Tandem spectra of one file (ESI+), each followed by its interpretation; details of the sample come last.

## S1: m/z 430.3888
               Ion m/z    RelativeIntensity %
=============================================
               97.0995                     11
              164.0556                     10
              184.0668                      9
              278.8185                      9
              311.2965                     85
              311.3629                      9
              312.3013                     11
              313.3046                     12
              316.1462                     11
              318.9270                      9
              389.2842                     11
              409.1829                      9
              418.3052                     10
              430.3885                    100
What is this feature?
Tentative composition C25H52NO4+. A better scan would help confirm this. Eluted at 10.7 min.
Annotated peaks: 430.3885 precursor; 311.3629 C22H47+; 311.2965 C20H39O2+; 97.0995 C7H13+

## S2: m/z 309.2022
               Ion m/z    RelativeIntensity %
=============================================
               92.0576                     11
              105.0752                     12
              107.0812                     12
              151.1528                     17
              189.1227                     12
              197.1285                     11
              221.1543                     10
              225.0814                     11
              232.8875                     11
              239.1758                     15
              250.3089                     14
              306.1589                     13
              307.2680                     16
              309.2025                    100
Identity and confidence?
Tentative composition C16H30NaO4+. A better scan would help confirm this. Eluted at 10.7 min.

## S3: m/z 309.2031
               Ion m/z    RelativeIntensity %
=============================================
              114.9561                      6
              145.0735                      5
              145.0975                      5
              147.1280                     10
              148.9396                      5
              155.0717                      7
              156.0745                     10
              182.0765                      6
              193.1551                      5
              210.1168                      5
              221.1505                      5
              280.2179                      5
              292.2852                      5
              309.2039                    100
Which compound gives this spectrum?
Tentative composition C16H30NaO4+. A better scan would help confirm this. Eluted at 10.8 min.

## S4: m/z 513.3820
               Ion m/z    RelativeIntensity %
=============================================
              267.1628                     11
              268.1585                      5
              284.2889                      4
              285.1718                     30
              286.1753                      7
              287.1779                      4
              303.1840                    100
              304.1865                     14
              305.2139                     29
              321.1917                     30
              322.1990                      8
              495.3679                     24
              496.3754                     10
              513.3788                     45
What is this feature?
Tentative composition C29H53O7+. Another ion of the same compound would help confirm this. Eluted at 11.4 min.

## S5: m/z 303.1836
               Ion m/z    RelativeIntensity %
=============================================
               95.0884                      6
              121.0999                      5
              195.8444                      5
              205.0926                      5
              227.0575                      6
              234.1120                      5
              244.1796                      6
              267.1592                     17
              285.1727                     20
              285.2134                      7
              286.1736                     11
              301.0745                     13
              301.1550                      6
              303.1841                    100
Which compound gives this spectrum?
Losses from the precursor: H2O to 285.1727, 2 H2O to 267.1592. Eluted at 11.5 min.

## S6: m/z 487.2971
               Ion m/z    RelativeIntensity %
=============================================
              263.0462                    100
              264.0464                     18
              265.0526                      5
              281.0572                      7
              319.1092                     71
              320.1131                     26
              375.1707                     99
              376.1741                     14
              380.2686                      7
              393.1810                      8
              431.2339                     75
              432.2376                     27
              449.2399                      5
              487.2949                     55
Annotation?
Tentatively CC(C)(C)c1cc2c(c(C(C)(C)C)c1)OP(=O)(O)Oc1c(cc(C(C)(C)C)cc1C(C)(C)C)C2 (C29H43O4P, [M+H]+). Likely class: Organic phosphoric acids and derivatives. Eluted at 11.7 min.
Candidates for C29H43O4P [M+H]+, with the chance of each: CC(C)(C)c1cc2c(c(C(C)(C)C)c1)OP(=O)(O)Oc1c(cc(C(C)(C)C)cc1C(C)(C)C)C2 (0.55); COP1(=O)Oc2c(cc(C(C)(C)C)cc2C(C)(C)C)-c2cc(C(C)(C)C)cc(C(C)(C)C)c2O1 (0.03); CC(C)(C)c1cc(C(C)(C)C)c2cc1Cc1cc(c(C(C)(C)C)cc1C(C)(C)C)OP(=O)(O)O2 (0.03); something else (0.39)
Annotated peaks: 487.2949 precursor; 431.2339 C25H36O4P+ (C4H8 lost); 375.1707 C21H28O4P+; 319.1092 C17H20O4P+

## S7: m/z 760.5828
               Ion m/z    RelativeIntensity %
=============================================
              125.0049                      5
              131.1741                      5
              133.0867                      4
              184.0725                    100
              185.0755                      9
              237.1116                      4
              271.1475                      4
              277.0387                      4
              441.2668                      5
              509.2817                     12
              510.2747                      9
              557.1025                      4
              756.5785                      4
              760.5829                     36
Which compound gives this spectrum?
Probably PC 34:1, C42H82NO8P, as [M+H]+. Eluted at 11.7 min.
Annotated peaks: 760.5829 precursor; 237.1116 C13H17O4+; 184.0725 C5H15NO4P+

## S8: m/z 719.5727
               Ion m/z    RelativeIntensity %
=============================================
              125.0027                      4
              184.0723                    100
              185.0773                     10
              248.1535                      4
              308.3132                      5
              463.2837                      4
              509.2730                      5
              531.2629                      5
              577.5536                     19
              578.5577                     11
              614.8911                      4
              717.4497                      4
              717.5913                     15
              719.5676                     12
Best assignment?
Tentative composition C39H80N2O7P+. Eluted at 11.9 min.
Annotated peaks: 719.5676 precursor; 184.0723 C5H15NO4P+

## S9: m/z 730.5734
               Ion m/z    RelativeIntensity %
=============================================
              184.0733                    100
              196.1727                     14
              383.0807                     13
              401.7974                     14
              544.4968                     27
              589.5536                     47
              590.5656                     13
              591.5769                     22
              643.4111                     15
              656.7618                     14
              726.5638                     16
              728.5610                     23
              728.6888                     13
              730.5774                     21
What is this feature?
Tentative composition C41H81NO7P+. A better scan would help confirm this. Eluted at 11.9 min.

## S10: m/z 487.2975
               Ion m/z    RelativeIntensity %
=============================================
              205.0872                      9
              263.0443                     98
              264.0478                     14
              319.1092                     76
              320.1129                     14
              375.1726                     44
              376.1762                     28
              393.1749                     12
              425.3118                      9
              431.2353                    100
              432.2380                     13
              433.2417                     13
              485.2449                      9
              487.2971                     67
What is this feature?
Tentatively CC(C)(C)c1cc2c(c(C(C)(C)C)c1)OP(=O)(O)Oc1c(cc(C(C)(C)C)cc1C(C)(C)C)C2 (C29H43O4P, [M+H]+). Likely class: Organic phosphoric acids and derivatives. Eluted at 12.2 min.
Candidates for C29H43O4P [M+H]+, with the chance of each: CC(C)(C)c1cc2c(c(C(C)(C)C)c1)OP(=O)(O)Oc1c(cc(C(C)(C)C)cc1C(C)(C)C)C2 (0.51); COP1(=O)Oc2c(cc(C(C)(C)C)cc2C(C)(C)C)-c2cc(C(C)(C)C)cc(C(C)(C)C)c2O1 (0.03); CC(C)(C)c1cc(C(C)(C)C)c2cc1Cc1cc(c(C(C)(C)C)cc1C(C)(C)C)OP(=O)(O)O2 (0.03); something else (0.43)
Annotated peaks: 487.2971 precursor; 431.2353 C25H36O4P+ (C4H8 lost); 375.1726 C21H28O4P+; 319.1092 C17H20O4P+; 263.0443 C13H12O4P+

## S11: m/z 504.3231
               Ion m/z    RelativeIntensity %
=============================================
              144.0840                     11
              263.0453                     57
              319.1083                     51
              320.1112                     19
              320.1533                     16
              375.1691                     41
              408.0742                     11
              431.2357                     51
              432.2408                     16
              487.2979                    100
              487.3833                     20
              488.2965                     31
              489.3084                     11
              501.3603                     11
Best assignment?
Tentative composition C29H47NO4P+. Eluted at 12.2 min.
Annotated peaks: 488.2965 C28H43NO4P+ (CH4 lost); 487.2979 C29H44O4P+ (NH3 lost); 431.2357 C25H36O4P+ (C4H11N lost); 375.1691 C21H28O4P+; 319.1083 C17H20O4P+; 263.0453 C13H12O4P+

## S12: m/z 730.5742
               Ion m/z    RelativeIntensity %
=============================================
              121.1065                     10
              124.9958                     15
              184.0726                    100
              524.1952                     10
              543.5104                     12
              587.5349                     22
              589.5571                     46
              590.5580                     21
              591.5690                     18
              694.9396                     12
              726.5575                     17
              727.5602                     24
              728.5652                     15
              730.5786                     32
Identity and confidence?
Tentative composition C41H81NO7P+. Eluted at 12.3 min.
Annotated peaks: 730.5786 precursor; 591.5690 C39H75O3+; 589.5571 C39H73O3+; 543.5104 C37H67O2+; 184.0726 C5H15NO4P+

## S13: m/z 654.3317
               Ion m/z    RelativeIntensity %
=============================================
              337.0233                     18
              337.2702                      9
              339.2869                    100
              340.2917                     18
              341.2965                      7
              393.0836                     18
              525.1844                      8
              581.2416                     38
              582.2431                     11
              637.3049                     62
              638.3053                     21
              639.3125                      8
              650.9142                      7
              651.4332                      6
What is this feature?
Tentative composition C33H54NO8P2+. Eluted at 12.3 min.
Annotated peaks: 637.3049 C33H51O8P2+ (NH3 lost); 581.2416 C29H43O8P2+ (C4H11N lost); 525.1844 C25H35O8P2+; 393.0836 C15H23O8P2+; 339.2869 C21H39O3+; 337.2702 C21H37O3+

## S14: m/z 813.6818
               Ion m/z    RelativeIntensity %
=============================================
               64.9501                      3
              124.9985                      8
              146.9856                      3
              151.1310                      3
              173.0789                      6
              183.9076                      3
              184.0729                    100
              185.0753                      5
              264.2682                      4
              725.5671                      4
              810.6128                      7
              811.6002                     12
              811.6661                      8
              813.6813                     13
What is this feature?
Probably SM 42:2;O2, C47H93N2O6P, as [M+H]+. Eluted at 12.3 min.
Annotated peaks: 813.6813 precursor; 184.0729 C5H15NO4P+

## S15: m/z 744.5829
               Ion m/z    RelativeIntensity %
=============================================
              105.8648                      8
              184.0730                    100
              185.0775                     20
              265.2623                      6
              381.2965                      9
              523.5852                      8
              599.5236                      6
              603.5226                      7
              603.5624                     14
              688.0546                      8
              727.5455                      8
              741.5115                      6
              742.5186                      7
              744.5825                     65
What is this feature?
Losses from the precursor: C2H8NO4P to 603.5624. Eluted at 12.7 min.

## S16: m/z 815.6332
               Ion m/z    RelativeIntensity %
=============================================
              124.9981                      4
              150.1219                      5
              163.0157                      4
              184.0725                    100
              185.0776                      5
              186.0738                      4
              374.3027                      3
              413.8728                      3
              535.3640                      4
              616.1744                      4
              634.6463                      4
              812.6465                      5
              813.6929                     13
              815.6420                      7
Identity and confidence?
Tentative composition C45H88N2O8P+. Eluted at 12.8 min.
Annotated peaks: 184.0725 C5H15NO4P+

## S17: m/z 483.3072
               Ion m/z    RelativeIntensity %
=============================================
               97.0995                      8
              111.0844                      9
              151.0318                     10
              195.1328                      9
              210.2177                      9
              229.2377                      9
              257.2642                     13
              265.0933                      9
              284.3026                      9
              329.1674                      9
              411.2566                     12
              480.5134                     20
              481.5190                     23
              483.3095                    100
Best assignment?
Small ions: 97.0995 C7H13+. Eluted at 13.1 min.

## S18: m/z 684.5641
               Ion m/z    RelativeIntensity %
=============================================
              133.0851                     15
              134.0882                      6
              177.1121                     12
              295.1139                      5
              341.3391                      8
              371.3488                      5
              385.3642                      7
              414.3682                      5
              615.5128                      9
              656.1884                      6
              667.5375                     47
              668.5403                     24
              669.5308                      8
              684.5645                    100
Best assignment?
Tentative composition C36H78NO10+. This spectrum alone may not be enough to confirm it. Eluted at 13.5 min.
Candidates for C36H74O10 [M+NH4]+, with the chance of each: CCCCCCCCCCCCCCCCCCOCCOCCOCCOCCOCCOCCOCCOCCOCCO (0.22); something else (0.78)
Annotated peaks: 684.5645 precursor; 667.5375 C36H75O10+ (NH3 lost); 371.3488 C23H47O3+; 341.3391 C22H45O2+

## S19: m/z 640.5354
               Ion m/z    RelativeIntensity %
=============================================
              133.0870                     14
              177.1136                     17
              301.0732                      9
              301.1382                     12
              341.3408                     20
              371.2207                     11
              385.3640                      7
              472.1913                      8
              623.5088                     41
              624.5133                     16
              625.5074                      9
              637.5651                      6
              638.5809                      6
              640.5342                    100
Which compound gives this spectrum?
Losses from the precursor: NH3 to 623.5088. Eluted at 13.5 min.

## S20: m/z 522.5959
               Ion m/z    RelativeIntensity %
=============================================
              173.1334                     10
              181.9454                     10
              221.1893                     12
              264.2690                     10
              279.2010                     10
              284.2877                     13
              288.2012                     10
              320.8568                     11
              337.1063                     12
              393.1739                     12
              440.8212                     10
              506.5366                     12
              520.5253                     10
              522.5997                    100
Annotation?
Tentative composition C36H76N+. A better scan would help confirm this. Eluted at 13.6 min.

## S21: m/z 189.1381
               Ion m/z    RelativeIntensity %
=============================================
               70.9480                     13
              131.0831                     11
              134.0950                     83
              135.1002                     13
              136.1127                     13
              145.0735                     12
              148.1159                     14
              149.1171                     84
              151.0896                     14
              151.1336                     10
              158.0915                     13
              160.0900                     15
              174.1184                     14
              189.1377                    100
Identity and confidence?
Ion formula C12H17N2+; adduct and structure open. A better scan would help confirm this. Eluted at 13.7 min.

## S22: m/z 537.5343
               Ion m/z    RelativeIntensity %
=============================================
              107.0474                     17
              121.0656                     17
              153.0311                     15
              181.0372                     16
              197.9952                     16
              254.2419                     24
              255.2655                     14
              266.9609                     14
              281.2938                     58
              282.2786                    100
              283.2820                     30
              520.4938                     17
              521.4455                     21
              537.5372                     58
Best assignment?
Candidate ion formulas, none certain: C34H69N2O2+ (score 0.08, explains 42%). Eluted at 13.7 min.

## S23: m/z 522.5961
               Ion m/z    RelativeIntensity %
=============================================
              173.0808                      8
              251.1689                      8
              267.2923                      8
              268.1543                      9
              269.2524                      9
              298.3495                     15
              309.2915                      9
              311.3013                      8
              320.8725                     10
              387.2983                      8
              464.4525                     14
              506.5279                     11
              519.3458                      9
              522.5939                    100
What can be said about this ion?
Tentative composition C36H76N+. A better scan would help confirm this. Eluted at 13.7 min.

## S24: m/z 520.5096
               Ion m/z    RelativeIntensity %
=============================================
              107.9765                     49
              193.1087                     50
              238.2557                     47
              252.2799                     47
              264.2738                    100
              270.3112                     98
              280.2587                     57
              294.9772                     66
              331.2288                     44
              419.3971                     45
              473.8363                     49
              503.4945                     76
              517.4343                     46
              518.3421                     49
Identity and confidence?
Tentative composition C34H66NO2+. A better scan would help confirm this. Some main peaks are unassigned, so the spectrum may be mixed. Eluted at 13.9 min.

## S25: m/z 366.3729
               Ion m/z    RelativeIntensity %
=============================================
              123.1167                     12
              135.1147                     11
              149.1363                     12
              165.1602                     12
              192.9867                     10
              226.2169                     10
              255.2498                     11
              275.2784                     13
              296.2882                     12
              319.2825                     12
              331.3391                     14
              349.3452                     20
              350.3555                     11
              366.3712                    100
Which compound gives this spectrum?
Ion formula C24H48NO+; adduct and structure open. A better scan would help confirm this. Eluted at 14.1 min.

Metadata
Source given for the study: mixed oral bacterial isolates
Mass spectrometer: maXis
Preparation in this study: Biofilm ethyl acetate extraction, then acetonitrile/methanol; UHPLC Kinetex C18 with maXis qTOF, positive ESI, m/z 100-2000, data-dependent MS/MS.
Material: biofilm extract
Title: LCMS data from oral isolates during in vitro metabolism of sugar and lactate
